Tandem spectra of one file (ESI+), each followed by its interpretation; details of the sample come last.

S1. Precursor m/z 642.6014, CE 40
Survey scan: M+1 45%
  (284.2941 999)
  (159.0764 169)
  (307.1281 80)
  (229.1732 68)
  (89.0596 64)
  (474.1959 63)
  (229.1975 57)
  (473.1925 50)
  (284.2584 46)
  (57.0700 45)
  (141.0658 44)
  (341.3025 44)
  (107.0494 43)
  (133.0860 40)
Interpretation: By mass alone: 159.0764 C6H11N2O3+, 89.0596 C4H9O2+. Ranked ion formulas (unconfirmed): C39H80NO5+ (47% of fragment height). RT = 1.5 min

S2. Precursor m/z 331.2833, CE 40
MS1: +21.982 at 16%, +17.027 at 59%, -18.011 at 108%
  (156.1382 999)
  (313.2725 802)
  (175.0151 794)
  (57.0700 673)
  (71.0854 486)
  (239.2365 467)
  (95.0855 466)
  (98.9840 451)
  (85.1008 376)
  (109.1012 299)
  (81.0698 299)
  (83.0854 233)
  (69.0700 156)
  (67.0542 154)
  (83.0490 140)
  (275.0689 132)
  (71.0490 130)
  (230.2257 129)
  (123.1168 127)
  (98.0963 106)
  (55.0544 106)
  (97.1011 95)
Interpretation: Ion formula probably C19H39O4+. Confidence 0.81. RT = 1.5 min.
Peak assignments: 55.0544 C4H7+ | 57.0700 C4H9+ | 67.0542 C5H7+ | 69.0700 C5H9+ | 71.0490 C4H7O+ | 71.0854 C5H11+ | 81.0698 C6H9+ | 83.0490 C5H7O+ | 83.0854 C6H11+ | 85.1008 C6H13+ | 95.0855 C7H11+ | 97.1011 C7H13+ | 109.1012 C8H13+ | 123.1168 C9H15+ | 239.2365 C16H31O+ (C3H8O3 lost) | 313.2725 C19H37O3+ (H2O lost)

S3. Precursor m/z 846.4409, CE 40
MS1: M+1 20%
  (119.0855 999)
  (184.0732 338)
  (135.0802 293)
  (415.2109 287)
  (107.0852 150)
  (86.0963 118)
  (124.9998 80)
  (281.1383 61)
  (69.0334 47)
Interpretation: By mass alone: 135.0802 C9H11O+, 119.0855 C9H11+, 107.0852 C8H11+, 86.0963 C5H12N+. RT = 1.5 min

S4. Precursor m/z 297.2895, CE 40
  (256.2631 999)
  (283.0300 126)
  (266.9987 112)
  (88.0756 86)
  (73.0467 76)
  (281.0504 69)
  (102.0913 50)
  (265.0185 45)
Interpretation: Ion formula probably C18H37N2O+. Confidence 0.77. The spectrum may be mixed. RT = 1.5 min.
Peak assignments: 88.0756 C4H10NO+ | 102.0913 C5H12NO+ | 256.2631 C16H34NO+ (C2H3N lost)

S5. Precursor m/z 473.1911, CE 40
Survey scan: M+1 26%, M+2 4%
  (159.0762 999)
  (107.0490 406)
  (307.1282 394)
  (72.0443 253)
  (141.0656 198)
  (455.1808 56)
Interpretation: Likely formula C24H28N2O8 ([M+H]+, ion C24H29N2O8+). Confidence 0.79. RT = 1.5 min.
Peak assignments: 72.0443 C3H6NO+ | 107.0490 C7H7O+ | 141.0656 C6H9N2O2+ | 159.0762 C6H11N2O3+ | 307.1282 C15H19N2O5+ | 455.1808 C24H27N2O7+ (H2O lost)
Possible structures for C24H28N2O8 [M+H]+ (probability): 0.20 O=C(CCc1ccc(O)cc1)OCCNC(=O)C(=O)NCCOC(=O)CCc1ccc(O)cc1 (in silico) | 0.80 not listed

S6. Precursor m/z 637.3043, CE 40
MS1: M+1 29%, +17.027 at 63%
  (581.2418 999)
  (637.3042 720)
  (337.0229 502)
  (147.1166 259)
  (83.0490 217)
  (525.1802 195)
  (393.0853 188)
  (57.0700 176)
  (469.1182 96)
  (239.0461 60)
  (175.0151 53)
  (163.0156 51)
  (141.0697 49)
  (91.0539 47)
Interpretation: Ion formula probably C33H51O8P2+. Confidence 0.66. RT = 1.5 min.
Peak assignments: 57.0700 C4H9+ | 83.0490 C5H7O+ | 91.0539 C7H7+ | 141.0697 C11H9+ | 147.1166 C11H15+ | 163.0156 C5H8O4P+ | 175.0151 C6H8O4P+ | 239.0461 C11H12O4P+ | 337.0229 C11H15O8P2+ | 393.0853 C15H23O8P2+ | 469.1182 C21H27O8P2+ | 525.1802 C25H35O8P2+ | 581.2418 C29H43O8P2+ (C4H8 lost) | 637.3042 C33H51O8P2+ (precursor)
Possible structures for C33H50O8P2 [M+H]+ (probability): 0.49 CC(C)(C)c1ccc(OP2(=O)OCC3(CO2)COP(=O)(Oc2ccc(C(C)(C)C)cc2C(C)(C)C)OC3)c(C(C)(C)C)c1 | 0.51 not listed

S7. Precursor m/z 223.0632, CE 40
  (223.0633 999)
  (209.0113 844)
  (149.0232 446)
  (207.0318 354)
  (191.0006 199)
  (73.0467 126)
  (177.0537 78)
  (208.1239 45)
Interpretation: Reads as metal adduct ion. Confidence 0.55. RT = 1.5 min

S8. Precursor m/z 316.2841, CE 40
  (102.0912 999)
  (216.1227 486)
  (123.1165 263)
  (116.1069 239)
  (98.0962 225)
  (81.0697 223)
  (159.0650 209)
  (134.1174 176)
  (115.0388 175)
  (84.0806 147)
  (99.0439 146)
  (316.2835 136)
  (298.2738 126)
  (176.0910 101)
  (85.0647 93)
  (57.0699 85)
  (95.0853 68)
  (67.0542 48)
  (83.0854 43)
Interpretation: Ion formula probably C18H38NO3+. Confidence 0.64. The spectrum may be mixed. RT = 1.5 min.
Peak assignments: 57.0699 C4H9+ | 67.0542 C5H7+ | 81.0697 C6H9+ | 83.0854 C6H11+ | 84.0806 C5H10N+ | 85.0647 C5H9O+ | 95.0853 C7H11+ | 98.0962 C6H12N+ | 99.0439 C5H7O2+ | 102.0912 C5H12NO+ | 115.0388 C5H7O3+ | 116.1069 C6H14NO+ | 123.1165 C9H15+ | 134.1174 C6H16NO2+ | 298.2738 C18H36NO2+ (H2O lost) | 316.2835 C18H38NO3+ (precursor)

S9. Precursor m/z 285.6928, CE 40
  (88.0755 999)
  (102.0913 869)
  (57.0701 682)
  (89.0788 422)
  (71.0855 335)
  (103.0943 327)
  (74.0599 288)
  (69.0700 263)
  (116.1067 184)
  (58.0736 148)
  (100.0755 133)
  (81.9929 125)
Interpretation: By mass alone: 74.0599 C3H8NO+, 71.0855 C5H11+, 69.0700 C5H9+, 57.0701 C4H9+. The spectrum may be mixed. RT = 1.6 min

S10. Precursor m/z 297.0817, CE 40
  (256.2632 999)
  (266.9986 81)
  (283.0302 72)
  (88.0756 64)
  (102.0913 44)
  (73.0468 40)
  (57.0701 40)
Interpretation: Reads as metal adduct ion. Confidence 0.76. The spectrum may be mixed. RT = 1.6 min

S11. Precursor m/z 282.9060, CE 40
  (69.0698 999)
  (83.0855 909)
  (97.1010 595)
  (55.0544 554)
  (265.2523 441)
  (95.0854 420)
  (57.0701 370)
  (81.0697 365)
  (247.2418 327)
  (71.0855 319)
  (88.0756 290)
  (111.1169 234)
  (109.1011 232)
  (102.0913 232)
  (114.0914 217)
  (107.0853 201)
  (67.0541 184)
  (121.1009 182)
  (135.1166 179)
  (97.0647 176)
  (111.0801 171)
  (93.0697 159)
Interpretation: By mass alone: 81.0697 C6H9+, 71.0855 C5H11+, 69.0698 C5H9+, 67.0541 C5H7+, 57.0701 C4H9+, 55.0544 C4H7+. The spectrum may be mixed. RT = 1.6 min

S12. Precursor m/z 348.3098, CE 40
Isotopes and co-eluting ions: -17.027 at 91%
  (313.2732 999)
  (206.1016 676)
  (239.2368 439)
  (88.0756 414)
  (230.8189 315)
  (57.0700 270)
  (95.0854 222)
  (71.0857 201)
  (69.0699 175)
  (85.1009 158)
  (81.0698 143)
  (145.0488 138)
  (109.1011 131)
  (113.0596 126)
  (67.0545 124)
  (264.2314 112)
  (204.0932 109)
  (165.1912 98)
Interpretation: Ion formula probably C19H42NO4+. Confidence 0.51. RT = 1.6 min.
Peak assignments: 57.0700 C4H9+ | 67.0545 C5H7+ | 69.0699 C5H9+ | 71.0857 C5H11+ | 81.0698 C6H9+ | 85.1009 C6H13+ | 95.0854 C7H11+ | 109.1011 C8H13+ | 113.0596 C6H9O2+ | 239.2368 C16H31O+ | 264.2314 C17H30NO+ (C2H12O3 lost) | 313.2732 C19H37O3+ (H2O + NH3 lost)

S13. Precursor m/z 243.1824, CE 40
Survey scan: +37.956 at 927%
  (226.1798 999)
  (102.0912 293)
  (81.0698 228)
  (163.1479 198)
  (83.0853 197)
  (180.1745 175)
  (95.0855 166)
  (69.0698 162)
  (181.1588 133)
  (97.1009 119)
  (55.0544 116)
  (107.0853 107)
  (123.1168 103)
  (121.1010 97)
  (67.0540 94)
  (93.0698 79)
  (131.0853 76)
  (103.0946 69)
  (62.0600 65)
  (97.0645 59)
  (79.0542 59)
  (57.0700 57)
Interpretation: By mass alone: 163.1479 C12H19+, 123.1168 C9H15+, 121.1010 C9H13+, 107.0853 C8H11+, 102.0912 C5H12NO+, 97.1009 C7H13+, 95.0855 C7H11+, 93.0698 C7H9+, 83.0853 C6H11+, 81.0698 C6H9+, 79.0542 C6H7+, 69.0698 C5H9+, 67.0540 C5H7+, 62.0600 C2H8NO+, 57.0700 C4H9+, 55.0544 C4H7+. RT = 1.6 min

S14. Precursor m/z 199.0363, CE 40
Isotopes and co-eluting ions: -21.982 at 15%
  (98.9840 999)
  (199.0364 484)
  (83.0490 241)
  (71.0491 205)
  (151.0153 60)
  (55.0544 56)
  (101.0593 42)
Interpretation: Likely formula C5H11O6P ([M+H]+, ion C5H12O6P+). Confidence 0.74. RT = 1.6 min.
Peak assignments: 55.0544 C4H7+ | 71.0491 C4H7O+ | 83.0490 C5H7O+ | 98.9840 H4O4P+ | 101.0593 C5H9O2+ (H3PO4 lost) | 151.0153 C4H8O4P+ (CH4O2 lost) | 199.0364 C5H12O6P+ (precursor)
Possible structures (probability): 0.06 2-C-Methylerythritol 4-phosphate, CC(O)(CO)C(O)COP(=O)(O)O as [M+H-H2O]+ | 0.05 CC1(CO)OP(=O)(O)OCC1O as [M+H]+ | 0.04 O=P1(O)OCC(CO)(CO)CO1 as [M+H]+ | 0.03 O=P(O)(O)OCC1(CO)COC1 as [M+H]+ (in silico) | 0.82 not listed

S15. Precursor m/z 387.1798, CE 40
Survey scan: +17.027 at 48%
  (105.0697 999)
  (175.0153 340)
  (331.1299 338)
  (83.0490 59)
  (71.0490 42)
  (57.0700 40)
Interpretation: Ion formula probably C22H27O6+. Confidence 0.64. RT = 1.6 min.
Peak assignments: 57.0700 C4H9+ | 71.0490 C4H7O+ | 83.0490 C5H7O+ | 105.0697 C8H9+
Possible structures for C22H26O6 [M+H]+ (probability): 0.49 Cc1ccc(C2OC3COC(c4ccc(C)cc4)OC3C(C(O)CO)O2)cc1 | 0.51 not listed

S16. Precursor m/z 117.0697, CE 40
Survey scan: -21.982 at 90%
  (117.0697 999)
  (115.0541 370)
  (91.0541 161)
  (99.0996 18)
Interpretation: Composition C9H9+; not identified further. RT = 1.6 min

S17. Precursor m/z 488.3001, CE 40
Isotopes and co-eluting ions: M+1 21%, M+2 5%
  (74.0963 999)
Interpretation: By mass alone: 74.0963 C4H12N+. Ranked ion formulas (unconfirmed): C28H42NO6+ (83% of fragment height). RT = 1.6 min

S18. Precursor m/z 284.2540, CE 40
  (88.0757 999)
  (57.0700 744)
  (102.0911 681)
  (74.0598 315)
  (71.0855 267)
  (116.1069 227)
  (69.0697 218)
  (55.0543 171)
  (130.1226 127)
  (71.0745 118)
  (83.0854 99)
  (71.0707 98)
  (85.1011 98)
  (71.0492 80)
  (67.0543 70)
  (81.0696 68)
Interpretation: By mass alone: 83.0854 C6H11+, 81.0696 C6H9+, 74.0598 C3H8NO+, 71.0855 C5H11+, 71.0492 C4H7O+, 69.0697 C5H9+, 67.0543 C5H7+, 57.0700 C4H9+, 55.0543 C4H7+. The spectrum may be mixed. RT = 1.6 min

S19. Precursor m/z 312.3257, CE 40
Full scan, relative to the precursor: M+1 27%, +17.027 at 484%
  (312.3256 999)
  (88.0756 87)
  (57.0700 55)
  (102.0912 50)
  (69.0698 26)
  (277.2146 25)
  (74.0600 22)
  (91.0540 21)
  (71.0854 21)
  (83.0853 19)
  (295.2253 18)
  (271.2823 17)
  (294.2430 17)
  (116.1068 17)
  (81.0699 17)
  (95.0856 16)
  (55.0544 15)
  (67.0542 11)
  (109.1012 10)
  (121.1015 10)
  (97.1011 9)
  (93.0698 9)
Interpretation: [M+H]+ of C20H41NO; a weak lead is Icosanamide, CCCCCCCCCCCCCCCCCCCC(N)=O or something close to it. Confidence 0.52. RT = 1.6 min.
Peak assignments: 55.0544 C4H7+ | 57.0700 C4H9+ | 67.0542 C5H7+ | 69.0698 C5H9+ | 71.0854 C5H11+ | 74.0600 C3H8NO+ | 81.0699 C6H9+ | 83.0853 C6H11+ | 88.0756 C4H10NO+ | 93.0698 C7H9+ | 95.0856 C7H11+ | 97.1011 C7H13+ | 102.0912 C5H12NO+ | 109.1012 C8H13+ | 116.1068 C6H14NO+ | 121.1015 C9H13+ | 312.3256 C20H42NO+ (precursor)
Possible structures for C20H41NO [M+H]+ (probability): 0.35 Icosanamide, CCCCCCCCCCCCCCCCCCCC(N)=O | 0.65 not listed

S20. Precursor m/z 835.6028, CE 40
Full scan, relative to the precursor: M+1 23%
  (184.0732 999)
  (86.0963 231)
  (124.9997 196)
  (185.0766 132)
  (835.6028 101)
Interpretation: [M+H]+ of PC 40:6, C48H84NO8P. The selected precursor is its M+1 isotope peak. Confidence 0.92. RT = 1.6 min

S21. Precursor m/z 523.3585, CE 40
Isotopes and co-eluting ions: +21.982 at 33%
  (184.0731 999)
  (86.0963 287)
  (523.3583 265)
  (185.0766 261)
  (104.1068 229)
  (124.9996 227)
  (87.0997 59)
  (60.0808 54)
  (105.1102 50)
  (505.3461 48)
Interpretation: Composition C26H53NO7P+; not identified further. Class: Glycerophospholipids. The selected precursor is its M+1 isotope peak. Confidence 0.98. RT = 1.7 min

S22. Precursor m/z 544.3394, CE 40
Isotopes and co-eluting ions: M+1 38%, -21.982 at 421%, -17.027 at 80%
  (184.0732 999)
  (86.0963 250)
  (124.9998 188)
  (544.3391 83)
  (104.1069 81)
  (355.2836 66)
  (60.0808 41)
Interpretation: Ion formula probably C26H52NNaO7P+. Class: Glycerophospholipids. This ion alone may not settle the call. Confidence 0.86. RT = 1.7 min.
Peak assignments: 60.0808 C3H10N+ | 86.0963 C5H12N+ | 104.1069 C5H14NO+ | 355.2836 C21H39O4+ | 544.3391 C26H52NNaO7P+ (precursor)

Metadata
Instrument: Thermo Q Exactive HF-X Orbitrap
This injection: run type: pooled QC; method: data-dependent MS/MS, positive mode; chromatography: HILIC; SeQuant ZIC- pHILIC (150 x 2.1mm,5um); material: Brain
Project: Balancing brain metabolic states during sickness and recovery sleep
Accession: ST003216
